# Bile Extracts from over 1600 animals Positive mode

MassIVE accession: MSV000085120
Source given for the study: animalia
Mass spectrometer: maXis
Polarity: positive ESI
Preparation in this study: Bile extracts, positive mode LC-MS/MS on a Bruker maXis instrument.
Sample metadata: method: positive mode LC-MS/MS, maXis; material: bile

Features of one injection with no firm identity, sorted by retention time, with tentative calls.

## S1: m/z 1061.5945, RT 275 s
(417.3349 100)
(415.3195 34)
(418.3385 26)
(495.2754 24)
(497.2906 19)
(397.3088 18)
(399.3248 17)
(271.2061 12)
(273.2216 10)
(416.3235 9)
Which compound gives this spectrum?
Tentative composition C54H93O16S2+. This ion alone may not settle the call. Confidence 0.86.
Peaks:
- 397.3088 C27H41O2+

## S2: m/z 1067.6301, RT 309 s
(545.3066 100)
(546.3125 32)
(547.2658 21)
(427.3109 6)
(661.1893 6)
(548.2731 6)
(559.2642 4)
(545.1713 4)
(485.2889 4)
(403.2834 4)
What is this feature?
Tentative composition C52H97N2O16P2+. This ion alone may not settle the call. Some main peaks are unassigned, so the spectrum may be mixed.

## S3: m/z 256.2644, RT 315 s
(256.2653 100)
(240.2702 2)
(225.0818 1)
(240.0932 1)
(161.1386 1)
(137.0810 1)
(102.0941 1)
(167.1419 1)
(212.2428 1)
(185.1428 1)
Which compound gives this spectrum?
Tentative composition C16H34NO+. A better scan would help confirm this.

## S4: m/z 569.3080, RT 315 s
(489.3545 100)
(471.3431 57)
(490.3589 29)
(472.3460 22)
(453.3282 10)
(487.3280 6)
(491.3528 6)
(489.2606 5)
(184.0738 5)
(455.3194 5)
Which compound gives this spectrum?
Tentative composition C28H50NaO8S+. A better scan would help confirm this. Confidence 0.80.
Peaks:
- 471.3431 C28H48NaO4+
- 489.3545 C28H50NaO5+

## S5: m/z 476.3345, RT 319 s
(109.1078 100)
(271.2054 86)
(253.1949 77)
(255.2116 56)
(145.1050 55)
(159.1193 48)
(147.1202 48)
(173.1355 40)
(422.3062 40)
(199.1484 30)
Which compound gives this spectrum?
Losses from the precursor: 3 H2O to 422.3062. No formula scored well. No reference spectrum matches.

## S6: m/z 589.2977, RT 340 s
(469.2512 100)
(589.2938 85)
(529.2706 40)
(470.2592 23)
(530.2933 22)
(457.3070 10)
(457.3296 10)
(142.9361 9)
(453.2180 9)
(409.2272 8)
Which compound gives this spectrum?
Tentative composition C30H46NaO10+. Confidence 0.54.
Peaks:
- 469.2512 C26H38NaO6+
- 589.2938 precursor

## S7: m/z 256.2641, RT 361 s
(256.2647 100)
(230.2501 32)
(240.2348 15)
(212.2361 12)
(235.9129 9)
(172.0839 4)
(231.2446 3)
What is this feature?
Tentative composition C16H34NO+. A better scan would help confirm this.

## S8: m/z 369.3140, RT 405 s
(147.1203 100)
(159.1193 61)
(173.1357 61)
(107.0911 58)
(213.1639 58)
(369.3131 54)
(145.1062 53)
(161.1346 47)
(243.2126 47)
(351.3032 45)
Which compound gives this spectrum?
The ion is C26H41O+. A better scan would help confirm this. Some main peaks are unassigned, so the spectrum may be mixed.

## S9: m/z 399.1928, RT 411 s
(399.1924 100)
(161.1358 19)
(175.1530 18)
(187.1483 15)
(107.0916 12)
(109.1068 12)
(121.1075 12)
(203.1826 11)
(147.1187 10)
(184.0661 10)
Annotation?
No formula scored well. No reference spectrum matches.

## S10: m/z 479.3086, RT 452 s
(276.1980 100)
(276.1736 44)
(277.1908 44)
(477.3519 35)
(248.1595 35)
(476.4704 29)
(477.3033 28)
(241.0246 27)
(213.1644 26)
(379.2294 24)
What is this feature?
Tentative composition C24H48O7P+. This ion alone may not settle the call.

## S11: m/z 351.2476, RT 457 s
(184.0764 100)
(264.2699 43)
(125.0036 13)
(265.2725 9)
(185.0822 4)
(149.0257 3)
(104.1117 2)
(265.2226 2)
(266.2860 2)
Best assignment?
Tentative formulas, best first: C20H35N2OS+ (56% of fragment height). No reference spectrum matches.

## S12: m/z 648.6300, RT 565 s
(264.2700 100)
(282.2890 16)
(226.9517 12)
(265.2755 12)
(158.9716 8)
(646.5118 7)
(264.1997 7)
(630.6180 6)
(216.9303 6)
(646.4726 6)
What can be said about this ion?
Tentative composition C42H82NO3+. Confidence 0.73.
Peaks:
- 264.2700 C18H34N+
- 630.6180 C42H80NO2+
